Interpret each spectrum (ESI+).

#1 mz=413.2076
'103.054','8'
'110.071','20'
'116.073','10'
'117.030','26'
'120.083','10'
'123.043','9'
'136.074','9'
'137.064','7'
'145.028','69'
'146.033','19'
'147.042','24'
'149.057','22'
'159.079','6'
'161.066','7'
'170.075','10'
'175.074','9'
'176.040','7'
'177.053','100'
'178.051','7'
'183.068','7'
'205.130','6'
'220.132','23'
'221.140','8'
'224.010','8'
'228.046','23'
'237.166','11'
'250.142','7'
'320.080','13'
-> Tentative composition C23H29N2O5+. A better scan would help confirm this. It comes off at 4.2 min.

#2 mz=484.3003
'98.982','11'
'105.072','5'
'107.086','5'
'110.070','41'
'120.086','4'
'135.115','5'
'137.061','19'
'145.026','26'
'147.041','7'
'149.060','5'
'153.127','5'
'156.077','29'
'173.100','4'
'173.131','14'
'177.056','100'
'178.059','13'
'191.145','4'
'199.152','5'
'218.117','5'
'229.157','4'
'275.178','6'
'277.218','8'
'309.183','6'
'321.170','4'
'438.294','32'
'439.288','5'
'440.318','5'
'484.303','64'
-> Losses from the precursor: CH2O2 to 438.294. Fragments with one fitting formula: 107.086 C8H11+. No formula scored well. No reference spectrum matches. It comes off at 4.2 min.

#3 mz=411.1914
'91.055','3'
'117.033','9' C8H5O+
'119.046','4' C3H7N2O3+
'145.028','38' C9H5O2+
'146.027','3'
'146.062','2'
'147.044','54' C9H7O2+
'148.047','9'
'149.058','7'
'153.103','3'
'159.094','2'
'177.055','100' C10H9O3+
'178.060','7'
'179.059','3'
'189.130','2'
'218.119','6'
'228.047','10'
'235.149','3'
'248.124','3'
-> Tentatively COc1cc(C=CC(=O)NCCCCNC(=O)C=Cc2ccc(O)cc2)ccc1O (C23H26N2O5, [M+H]+). It comes off at 4.2 min.
Structure candidates for C23H26N2O5 [M+H]+, most likely first: COc1cc(C=CC(=O)NCCCCNC(=O)C=Cc2ccc(O)cc2)ccc1O, p=0.70; Coumaroyl feruloylputrescine, COc1cc(C=CC(=O)N(CCCCN)C(=O)C=Cc2ccc(O)cc2)ccc1O, p=0.04; none of these, p=0.26

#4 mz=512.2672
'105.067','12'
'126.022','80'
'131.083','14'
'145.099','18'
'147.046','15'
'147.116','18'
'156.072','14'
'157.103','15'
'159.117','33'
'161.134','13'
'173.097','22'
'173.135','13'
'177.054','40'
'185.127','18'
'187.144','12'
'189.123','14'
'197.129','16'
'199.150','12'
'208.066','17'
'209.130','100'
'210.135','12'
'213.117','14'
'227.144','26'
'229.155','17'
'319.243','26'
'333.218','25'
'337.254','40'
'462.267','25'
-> The ion is C26H42NO7S+. A better scan would help confirm this. It comes off at 4.2 min.

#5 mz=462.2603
'86.094','8'
'91.055','5'
'116.071','69' C5H10NO2+
'120.050','5'
'120.080','75' C8H10N+
'121.085','5'
'126.018','3'
'140.140','3'
'147.045','4'
'154.119','4'
'159.118','5'
'161.132','4'
'162.058','5'
'171.097','4'
'172.132','100' C9H18NO2+
'173.135','7'
'200.127','10' C10H18NO3+
'209.127','4'
'213.166','3'
'215.175','4'
'223.152','3'
'255.128','4'
'263.077','6'
'263.138','35' C14H19N2O3+ loss of C10H17NO3
'264.143','4'
'314.098','3'
'320.249','4'
'462.262','4' C24H36N3O6+ precursor
-> Tentative composition C24H36N3O6+. It comes off at 4.2 min.

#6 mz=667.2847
'145.029','13' C9H5O2+
'146.029','3'
'165.092','3'
'177.055','100' C10H9O3+
'178.057','12'
'179.066','4'
'181.085','4' C10H13O3+
'201.055','4'
'205.120','2'
'209.081','26' C11H13O4+
'210.088','7'
'263.137','3'
'265.153','3'
'355.120','4'
'443.219','3'
'473.231','3'
-> Tentative composition C35H43N2O11+. It comes off at 4.3 min.

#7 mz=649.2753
'115.085','3'
'116.070','5' C5H10NO2+
'120.083','3'
'145.029','7' C9H5O2+
'165.090','3'
'167.072','28' C12H9N+•
'177.054','100' C10H9O3+
'178.056','10'
'229.154','5' C11H21N2O3+
'231.067','17'
'248.127','16' C14H18NO3+
'261.161','3'
'264.121','6'
'265.154','39' C14H21N2O3+
'266.161','9'
'279.132','3'
'282.133','6' C14H20NO5+
'339.172','6'
'341.189','6' C25H25O+
'359.197','7' C20H27N2O4+
'367.120','9'
'369.178','5'
'377.211','3'
'385.127','4' C21H21O7+
'387.193','4'
'395.220','3'
'405.203','4'
'473.219','3'
-> Likely formula C35H40N2O10 ([M+H]+, ion C35H41N2O10+). It comes off at 4.3 min.

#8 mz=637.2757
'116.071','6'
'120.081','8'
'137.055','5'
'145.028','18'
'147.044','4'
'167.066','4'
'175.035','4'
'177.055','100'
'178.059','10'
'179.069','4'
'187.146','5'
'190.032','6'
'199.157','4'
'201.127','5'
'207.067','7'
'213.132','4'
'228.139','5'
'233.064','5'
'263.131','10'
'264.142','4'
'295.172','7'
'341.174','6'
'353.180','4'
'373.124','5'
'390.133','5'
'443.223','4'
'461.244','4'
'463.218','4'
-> Fragments with one fitting formula: 120.081 C8H10N+, 116.071 C5H10NO2+. No formula scored well. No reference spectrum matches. It comes off at 4.3 min.

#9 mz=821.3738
'126.025','3'
'146.053','2'
'147.044','19' C9H7O2+
'173.020','2'
'174.053','4'
'177.054','100' C10H9O3+
'178.057','9'
'181.052','3'
'190.052','5'
'191.070','2'
'207.061','4' C6H11N2O6+
'218.121','4'
'219.122','3'
'235.110','4'
'235.144','54' C13H19N2O2+
'236.145','5'
'248.126','2'
'261.123','5' C14H17N2O3+
'265.153','61'
'266.158','15'
'291.135','4'
'316.093','2'
'353.109','3'
'393.179','3'
'411.188','73'
'412.130','2'
'412.195','16'
'413.192','5'
-> Tentative composition C46H53N4O10+. It comes off at 4.3 min.

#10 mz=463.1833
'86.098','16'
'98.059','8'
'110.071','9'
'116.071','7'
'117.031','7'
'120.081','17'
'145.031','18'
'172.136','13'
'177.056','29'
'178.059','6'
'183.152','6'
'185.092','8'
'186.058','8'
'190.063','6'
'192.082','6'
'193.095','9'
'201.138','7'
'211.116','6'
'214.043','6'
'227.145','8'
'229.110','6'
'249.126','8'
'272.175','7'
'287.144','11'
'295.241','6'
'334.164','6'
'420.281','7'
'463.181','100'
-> The ion is C24H28N2NaO6+. This ion alone may not settle the call. It comes off at 4.4 min.

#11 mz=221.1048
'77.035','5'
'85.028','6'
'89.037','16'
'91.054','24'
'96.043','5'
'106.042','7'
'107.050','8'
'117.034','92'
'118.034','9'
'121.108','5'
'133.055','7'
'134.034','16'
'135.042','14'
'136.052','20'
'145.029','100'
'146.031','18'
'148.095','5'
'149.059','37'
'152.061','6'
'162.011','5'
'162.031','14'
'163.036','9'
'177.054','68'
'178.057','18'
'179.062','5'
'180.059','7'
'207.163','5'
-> Probably not a sample metabolite as such: calcium adduct ion, CaC6H19N3O3+. It comes off at 4.4 min.

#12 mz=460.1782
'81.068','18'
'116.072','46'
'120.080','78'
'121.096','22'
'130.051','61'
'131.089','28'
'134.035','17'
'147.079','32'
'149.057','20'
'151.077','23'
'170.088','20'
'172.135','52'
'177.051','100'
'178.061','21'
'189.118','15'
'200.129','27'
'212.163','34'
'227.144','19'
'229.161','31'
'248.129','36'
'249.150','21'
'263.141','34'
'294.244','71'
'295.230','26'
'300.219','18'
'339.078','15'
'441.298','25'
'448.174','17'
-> Fragments with one fitting formula: 121.096 C4H13N2O2+, 120.080 C8H10N+. No formula scored well. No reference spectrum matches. It comes off at 4.4 min.

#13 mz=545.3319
'86.097','2'
'116.071','4'
'158.097','3'
'176.107','100' C11H14NO+
'177.110','12'
'229.159','2'
'289.191','28' C17H25N2O2+
'290.192','5'
'317.187','7'
-> Likely formula C29H44N4O6 ([M+H]+, ion C29H45N4O6+). It comes off at 4.4 min.

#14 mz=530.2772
'107.085','7' C8H11+
'109.100','8'
'116.068','13'
'126.023','7'
'130.050','6'
'131.084','6'
'136.075','6'
'145.102','6'
'157.100','7' C12H13+
'179.034','100' C9H7O4+
'185.136','5' C11H21S+
'197.043','6'
'227.178','6' C17H23+
'299.089','14'
'305.217','5'
'337.255','6' C21H37OS+ loss of C5H7NO7
'351.232','7' C24H31O2+ loss of C2H13NO6S
'355.151','13'
'356.151','6' C17H26NO5S+ loss of C9H18O3
'369.247','5' C17H37O8+ loss of C9H7NS
'387.251','56' C24H35O4+ loss of C2H9NO4S
'388.255','11'
'389.285','7'
'404.296','14'
'450.297','7'
'486.261','5'
'509.283','5'
'513.270','7'
-> Likely formula C26H40O8S ([M+NH4]+, ion C26H44NO8S+). It comes off at 4.4 min.
Structure candidates, most likely first: CC(C=CC(=O)NCCS(=O)(=O)O)C1CCC2C3C(O)C(O)C4CC(O)CCC4(C)C3CC(O)C12C as [M+H]+, p=0.06; CC(CCC(=O)OCCS(=O)(=O)O)C1CCC2C3C(O)CC4CC(=O)CCC4(C)C3CC(=O)C12C as [M+NH4]+, p=0.04; CC(=O)C1(C)C(C(C)CCC(=O)OCCS(=O)(=O)O)CCC1C1CC2(C)CCC(=O)CC2CC1=O as [M+NH4]+, p=0.04; none of these, p=0.86

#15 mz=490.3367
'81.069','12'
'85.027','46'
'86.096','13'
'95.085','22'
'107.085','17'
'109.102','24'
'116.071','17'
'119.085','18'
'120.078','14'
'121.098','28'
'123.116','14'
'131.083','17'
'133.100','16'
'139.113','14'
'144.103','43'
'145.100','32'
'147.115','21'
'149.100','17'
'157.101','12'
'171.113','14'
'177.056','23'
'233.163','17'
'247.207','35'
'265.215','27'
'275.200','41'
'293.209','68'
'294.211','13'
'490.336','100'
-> Fragments with one fitting formula: 157.101 C12H13+, 116.071 C5H10NO2+, 107.085 C8H11+, 95.085 C7H11+. No formula scored well. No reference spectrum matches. It comes off at 4.5 min.

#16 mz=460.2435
'86.097','9' C5H12N+
'102.055','19' C4H8NO2+
'110.069','7'
'116.071','68' C5H10NO2+
'117.075','6'
'120.081','100' C8H10N+
'121.083','9'
'122.021','5'
'128.051','7'
'130.051','48'
'131.050','9' C9H7O+
'136.130','5'
'137.096','9' C9H13O+
'145.103','13'
'148.061','20' C5H10NO4+
'157.102','8'
'159.117','7' C12H15+
'166.035','5' C4H8NO6+
'170.116','38'
'171.116','7' C13H15+
'172.130','6'
'180.102','5' C10H14NO2+
'188.147','5'
'209.134','5'
'223.150','7'
'228.047','7'
'240.027','5'
'263.138','8' C14H19N2O3+ loss of C10H15NO3
-> Tentative composition C24H34N3O6+. It comes off at 4.5 min.

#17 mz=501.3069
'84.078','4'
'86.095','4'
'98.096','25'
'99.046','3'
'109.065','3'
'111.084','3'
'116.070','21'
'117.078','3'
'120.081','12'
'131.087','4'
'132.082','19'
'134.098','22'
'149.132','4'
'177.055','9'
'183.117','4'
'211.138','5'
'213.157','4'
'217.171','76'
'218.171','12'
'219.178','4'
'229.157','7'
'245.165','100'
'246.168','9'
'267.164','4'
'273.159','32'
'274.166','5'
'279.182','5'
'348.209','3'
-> Fragments with one fitting formula: 116.070 C5H10NO2+, 98.096 C6H12N+. No formula scored well. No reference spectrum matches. It comes off at 4.5 min.

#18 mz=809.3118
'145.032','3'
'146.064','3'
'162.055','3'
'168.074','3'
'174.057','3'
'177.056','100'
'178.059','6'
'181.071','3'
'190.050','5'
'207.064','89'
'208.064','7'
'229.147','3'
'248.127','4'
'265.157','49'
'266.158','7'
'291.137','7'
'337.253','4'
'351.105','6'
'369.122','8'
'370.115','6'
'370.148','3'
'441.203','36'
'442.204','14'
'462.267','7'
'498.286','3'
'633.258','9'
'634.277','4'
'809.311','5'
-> Tentative composition C41H49N2O15+. It comes off at 4.5 min.

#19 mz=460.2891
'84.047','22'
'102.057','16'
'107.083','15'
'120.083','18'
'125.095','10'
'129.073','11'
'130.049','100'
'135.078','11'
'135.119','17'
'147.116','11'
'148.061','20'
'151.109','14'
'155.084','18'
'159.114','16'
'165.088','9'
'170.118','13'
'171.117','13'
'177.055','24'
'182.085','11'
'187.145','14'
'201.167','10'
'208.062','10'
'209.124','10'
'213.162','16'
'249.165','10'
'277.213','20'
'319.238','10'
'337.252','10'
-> Tentative composition C23H42NO8+. A better scan would help confirm this. It comes off at 4.5 min.

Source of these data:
Organism or sample type: Mus musculus
Mass spectrometer: maXis
Treatment: vehicle gavage
Method: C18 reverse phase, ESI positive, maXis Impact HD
Material: feces
Health: healthy
Extract: methanol-water (7:3)
Background: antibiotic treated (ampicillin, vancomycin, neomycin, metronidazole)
Project: Antibiotic Mice All Tissue
